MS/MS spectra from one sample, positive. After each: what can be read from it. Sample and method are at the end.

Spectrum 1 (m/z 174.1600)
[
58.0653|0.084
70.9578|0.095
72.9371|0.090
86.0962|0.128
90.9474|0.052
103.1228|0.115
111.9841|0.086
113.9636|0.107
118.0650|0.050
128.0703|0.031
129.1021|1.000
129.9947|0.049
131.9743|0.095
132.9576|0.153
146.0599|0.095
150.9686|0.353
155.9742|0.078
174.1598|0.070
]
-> Neutral losses: C2H7N to 129.1021. Composition C8H20N3O+; not identified further. A better scan would help confirm this. Confidence 0.96. Observed at 2.9 min.
Ranked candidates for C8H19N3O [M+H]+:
1-[3-(dimethylamino)propyl]-3-ethylurea, CCNC(=O)NCCCN(C)C 27%
3-[3-(dimethylamino)propyl]-1,1-dimethylurea, CN(C)CCCNC(=O)N(C)C 3%
not listed 70%

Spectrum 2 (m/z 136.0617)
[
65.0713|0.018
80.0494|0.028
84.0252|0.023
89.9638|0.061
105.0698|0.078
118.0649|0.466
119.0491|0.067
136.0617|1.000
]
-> Ion formula probably C5H6N5+. Observed at 2.9 min.

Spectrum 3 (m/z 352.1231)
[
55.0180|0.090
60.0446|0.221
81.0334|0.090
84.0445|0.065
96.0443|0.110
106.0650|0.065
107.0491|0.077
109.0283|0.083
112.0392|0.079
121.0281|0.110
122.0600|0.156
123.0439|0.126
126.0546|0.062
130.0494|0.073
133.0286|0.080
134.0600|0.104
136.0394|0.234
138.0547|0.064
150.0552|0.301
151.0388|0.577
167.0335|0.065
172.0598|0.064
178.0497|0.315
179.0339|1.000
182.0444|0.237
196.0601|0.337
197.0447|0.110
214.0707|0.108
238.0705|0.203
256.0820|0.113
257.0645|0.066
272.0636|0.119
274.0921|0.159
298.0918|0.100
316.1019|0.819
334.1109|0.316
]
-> Neutral losses: 2 H2O to 316.1019, 3 H2O to 298.0918. Fragment formulas: 316.1019 C13H18NO8+, 179.0339 C9H7O4+. Tentatively N-Acetyl-9-O-acetylneuraminic acid, CC(=O)NC1C(O)CC(O)(C(=O)O)OC1C(O)C(O)COC(C)=O or a related isomer (C13H21NO10, [M+H]+). Confidence 0.51. Observed at 2.9 min.
Ranked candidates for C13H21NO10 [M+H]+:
N-Acetyl-9-O-acetylneuraminic acid, CC(=O)NC1C(O)CC(O)(C(=O)O)OC1C(O)C(O)COC(C)=O 21%
7-O-Acetyl-N-acetylneuraminic acid, CC(=O)NC1C(O)CC(O)(C(=O)O)OC1C(OC(C)=O)C(O)CO 7%
CC(=O)OCC(O)C(O)C1OC(O)(C(=O)O)CC(O)(C(C)=O)C1N 4%
CC(=O)NC1C(OC(C)=O)CC(O)(C(=O)O)OC1C(O)C(O)CO 4%
not listed 64%

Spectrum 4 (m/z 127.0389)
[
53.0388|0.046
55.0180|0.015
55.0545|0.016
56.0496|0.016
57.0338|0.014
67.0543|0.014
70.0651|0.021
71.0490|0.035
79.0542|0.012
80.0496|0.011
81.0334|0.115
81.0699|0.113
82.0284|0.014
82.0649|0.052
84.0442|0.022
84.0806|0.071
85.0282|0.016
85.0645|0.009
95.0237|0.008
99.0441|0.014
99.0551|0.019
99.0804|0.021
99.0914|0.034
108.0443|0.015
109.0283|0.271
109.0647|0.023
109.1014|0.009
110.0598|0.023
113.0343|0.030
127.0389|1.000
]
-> Neutral losses: H2O to 109.0283, CH2O2 to 81.0334, C2H2O3 to 53.0388. By mass alone: 113.0343 C4H5N2O2+, 109.0283 C6H5O2+, 85.0282 C4H5O2+, 81.0334 C5H5O+, 71.0490 C4H7O+, 55.0545 C4H7+, 55.0180 C3H3O+, 53.0388 C4H5+. Observed at 2.9 min.

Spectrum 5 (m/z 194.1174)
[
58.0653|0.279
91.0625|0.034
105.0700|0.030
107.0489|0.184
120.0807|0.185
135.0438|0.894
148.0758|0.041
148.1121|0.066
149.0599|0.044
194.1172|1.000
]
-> Neutral losses: C3H9N to 135.0438. [M]+ of C11H16NO2; best candidate, uncertain: (4-carboxyphenyl)methyl-trimethylazanium, C[N+](C)(C)Cc1ccc(C(=O)O)cc1. Confidence 0.56. Observed at 2.9 min.
Ranked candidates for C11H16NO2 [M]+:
(4-carboxyphenyl)methyl-trimethylazanium, C[N+](C)(C)Cc1ccc(C(=O)O)cc1 56%
(3-carboxyphenyl)methyl-trimethylazanium, C[N+](C)(C)Cc1cccc(C(=O)O)c1 6%
not listed 38%

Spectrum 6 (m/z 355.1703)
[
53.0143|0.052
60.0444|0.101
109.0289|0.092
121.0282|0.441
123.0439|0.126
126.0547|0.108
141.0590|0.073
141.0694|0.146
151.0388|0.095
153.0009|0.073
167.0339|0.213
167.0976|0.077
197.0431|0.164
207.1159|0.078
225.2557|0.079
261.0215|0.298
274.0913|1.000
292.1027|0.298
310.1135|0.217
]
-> Neutral losses: C2H7N to 310.1135. Fragments: 292.1027 C11H18NO8+, 274.0913 C11H16NO7+, 121.0282 C7H5O2+. Ion formula probably C13H27N2O9+. Confidence 0.89. Observed at 2.9 min.
Ranked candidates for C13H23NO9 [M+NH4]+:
COC(=O)C1(OC)CC(O)C(NC(C)=O)C(C(O)C(O)CO)O1 8%
ethyl N-acetylneuraminate, CCOC(=O)C1(O)CC(O)C(NC(C)=O)C(C(O)C(O)CO)O1 4%
CC(C)C(=O)NC1C(O)CC(O)(C(=O)O)OC1C(O)C(O)CO 3%
not listed 85%

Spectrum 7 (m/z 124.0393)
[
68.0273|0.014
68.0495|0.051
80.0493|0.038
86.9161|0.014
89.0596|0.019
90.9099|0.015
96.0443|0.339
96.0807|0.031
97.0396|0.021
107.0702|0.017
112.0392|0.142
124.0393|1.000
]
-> Neutral losses: CO to 96.0443, CO2 to 80.0493. Peaks explained: 96.0443 C5H6NO+, 80.0493 C5H6N+, 68.0495 C4H6N+. Ion C6H6NO2+, likely [M+H]+ of C6H5NO2; structure open. Confidence 0.79. Observed at 3.0 min.

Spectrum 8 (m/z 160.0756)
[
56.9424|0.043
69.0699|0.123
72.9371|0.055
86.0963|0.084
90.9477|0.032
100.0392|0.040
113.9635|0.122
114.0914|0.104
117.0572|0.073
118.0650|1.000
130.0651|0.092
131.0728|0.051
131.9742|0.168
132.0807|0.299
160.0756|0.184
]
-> Neutral losses: CO to 132.0807, C2H2O to 118.0650. [M+H]+ of C10H9NO; best candidate, uncertain: Indole-3-acetaldehyde, O=CCc1c[nH]c2ccccc12. Class: Indoles and derivatives. Confidence 0.58. Observed at 3.0 min.
Ranked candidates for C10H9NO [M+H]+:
Indole-3-acetaldehyde, O=CCc1c[nH]c2ccccc12 58%
not listed 42%

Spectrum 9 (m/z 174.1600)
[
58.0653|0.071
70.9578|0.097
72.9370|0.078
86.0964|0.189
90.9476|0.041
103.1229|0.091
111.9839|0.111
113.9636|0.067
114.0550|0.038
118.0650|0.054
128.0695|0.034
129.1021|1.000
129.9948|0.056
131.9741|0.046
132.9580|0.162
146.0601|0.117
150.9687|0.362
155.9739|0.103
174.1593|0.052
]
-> Neutral losses: C2H7N to 129.1021. Composition C8H20N3O+; not identified further. A better scan would help confirm this. Confidence 0.96. Observed at 3.0 min.
Ranked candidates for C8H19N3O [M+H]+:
1-[3-(dimethylamino)propyl]-3-ethylurea, CCNC(=O)NCCCN(C)C 27%
3-[3-(dimethylamino)propyl]-1,1-dimethylurea, CN(C)CCCNC(=O)N(C)C 3%
not listed 70%

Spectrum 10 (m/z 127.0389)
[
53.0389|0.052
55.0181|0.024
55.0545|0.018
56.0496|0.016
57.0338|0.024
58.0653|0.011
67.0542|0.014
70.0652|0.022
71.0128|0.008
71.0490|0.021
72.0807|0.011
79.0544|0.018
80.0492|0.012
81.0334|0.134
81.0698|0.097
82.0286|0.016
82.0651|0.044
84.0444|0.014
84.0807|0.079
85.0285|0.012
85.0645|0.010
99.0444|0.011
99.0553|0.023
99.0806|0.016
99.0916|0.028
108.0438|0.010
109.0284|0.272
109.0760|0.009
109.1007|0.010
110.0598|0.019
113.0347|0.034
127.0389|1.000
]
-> Neutral losses: H2O to 109.0284, CH2O2 to 81.0334, C2H2O3 to 53.0389. By mass alone: 113.0347 C4H5N2O2+, 109.0284 C6H5O2+, 81.0334 C5H5O+, 79.0544 C6H7+, 71.0490 C4H7O+, 57.0338 C3H5O+, 55.0181 C3H3O+, 53.0389 C4H5+. Observed at 3.0 min.

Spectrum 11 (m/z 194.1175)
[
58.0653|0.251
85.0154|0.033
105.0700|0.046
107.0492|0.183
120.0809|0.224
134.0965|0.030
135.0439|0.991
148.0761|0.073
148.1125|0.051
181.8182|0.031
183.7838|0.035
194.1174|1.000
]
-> Neutral losses: C3H9N to 135.0439. Peaks explained: 148.1125 C10H14N+, 148.0761 C9H10NO+, 135.0439 C8H7O2+, 120.0809 C8H10N+, 107.0492 C7H7O+, 58.0653 C3H8N+. [M]+ of C11H16NO2; best candidate, uncertain: (4-carboxyphenyl)methyl-trimethylazanium, C[N+](C)(C)Cc1ccc(C(=O)O)cc1. Confidence 0.55. Observed at 3.0 min.
Ranked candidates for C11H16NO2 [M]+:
(4-carboxyphenyl)methyl-trimethylazanium, C[N+](C)(C)Cc1ccc(C(=O)O)cc1 55%
(3-carboxyphenyl)methyl-trimethylazanium, C[N+](C)(C)Cc1cccc(C(=O)O)c1 6%
not listed 39%

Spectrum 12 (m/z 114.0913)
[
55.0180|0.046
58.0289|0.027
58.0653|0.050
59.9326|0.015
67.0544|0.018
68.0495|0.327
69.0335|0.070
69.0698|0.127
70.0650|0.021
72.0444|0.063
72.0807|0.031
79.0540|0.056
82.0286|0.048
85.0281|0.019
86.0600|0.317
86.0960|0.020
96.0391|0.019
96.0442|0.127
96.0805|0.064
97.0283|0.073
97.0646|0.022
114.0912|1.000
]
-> Neutral losses: C2H4 to 86.0600, CH3NO to 69.0698, C2H7N to 69.0335, C2H6O to 68.0495. [M+H]+ of C6H11NO, probably Caprolactam, OC1=NCCCCC1. Confidence 0.78. Observed at 3.0 min.
Ranked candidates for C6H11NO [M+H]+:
Caprolactam, OC1=NCCCCC1 78%
3-(2-methylpropyl)aziridin-2-one, CC(C)CC1NC1=O 3%
not listed 19%

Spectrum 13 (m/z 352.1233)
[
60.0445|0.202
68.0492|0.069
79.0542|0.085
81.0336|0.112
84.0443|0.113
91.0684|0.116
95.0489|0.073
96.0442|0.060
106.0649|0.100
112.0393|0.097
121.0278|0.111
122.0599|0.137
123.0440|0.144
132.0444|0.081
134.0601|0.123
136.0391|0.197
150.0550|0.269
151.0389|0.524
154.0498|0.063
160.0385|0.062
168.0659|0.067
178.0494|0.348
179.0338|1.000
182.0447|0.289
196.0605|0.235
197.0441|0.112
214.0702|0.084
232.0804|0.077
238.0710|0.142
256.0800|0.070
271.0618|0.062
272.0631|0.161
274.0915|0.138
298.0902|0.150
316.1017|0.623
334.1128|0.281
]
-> Neutral losses: H2O to 334.1128, 2 H2O to 316.1017. Tentatively N-Acetyl-9-O-acetylneuraminic acid, CC(=O)NC1C(O)CC(O)(C(=O)O)OC1C(O)C(O)COC(C)=O or a related isomer (C13H21NO10, [M+H]+). Confidence 0.51. Observed at 3.0 min.
Ranked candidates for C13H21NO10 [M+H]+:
N-Acetyl-9-O-acetylneuraminic acid, CC(=O)NC1C(O)CC(O)(C(=O)O)OC1C(O)C(O)COC(C)=O 21%
7-O-Acetyl-N-acetylneuraminic acid, CC(=O)NC1C(O)CC(O)(C(=O)O)OC1C(OC(C)=O)C(O)CO 7%
CC(=O)OCC(O)C(O)C1OC(O)(C(=O)O)CC(O)(C(C)=O)C1N 4%
CC(=O)NC1C(OC(C)=O)CC(O)(C(=O)O)OC1C(O)C(O)CO 4%
not listed 64%

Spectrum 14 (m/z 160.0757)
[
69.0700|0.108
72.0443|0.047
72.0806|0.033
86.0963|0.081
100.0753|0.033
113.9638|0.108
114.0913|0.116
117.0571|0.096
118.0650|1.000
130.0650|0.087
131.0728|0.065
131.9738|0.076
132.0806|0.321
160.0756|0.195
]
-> Neutral losses: CO to 132.0806, C2H2O to 118.0650. [M+H]+ of C10H9NO; best candidate, uncertain: Indole-3-acetaldehyde, O=CCc1c[nH]c2ccccc12. Class: Indoles and derivatives. Confidence 0.58. Observed at 3.0 min.
Ranked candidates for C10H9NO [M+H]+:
Indole-3-acetaldehyde, O=CCc1c[nH]c2ccccc12 58%
not listed 42%

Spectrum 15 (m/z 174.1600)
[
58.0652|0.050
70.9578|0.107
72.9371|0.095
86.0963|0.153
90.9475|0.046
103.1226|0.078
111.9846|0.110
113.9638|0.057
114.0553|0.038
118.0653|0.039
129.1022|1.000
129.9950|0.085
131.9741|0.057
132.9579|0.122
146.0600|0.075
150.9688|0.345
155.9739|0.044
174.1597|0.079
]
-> Neutral losses: C2H7N to 129.1022. Composition C8H20N3O+; not identified further. A better scan would help confirm this. Confidence 0.96. Observed at 3.1 min.
Ranked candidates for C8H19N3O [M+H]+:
1-[3-(dimethylamino)propyl]-3-ethylurea, CCNC(=O)NCCCN(C)C 27%
3-[3-(dimethylamino)propyl]-1,1-dimethylurea, CN(C)CCCNC(=O)N(C)C 3%
not listed 70%

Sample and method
Instrument: Q Exactive
Run type: blank
Data set: BAAT knockout mouse metabolome
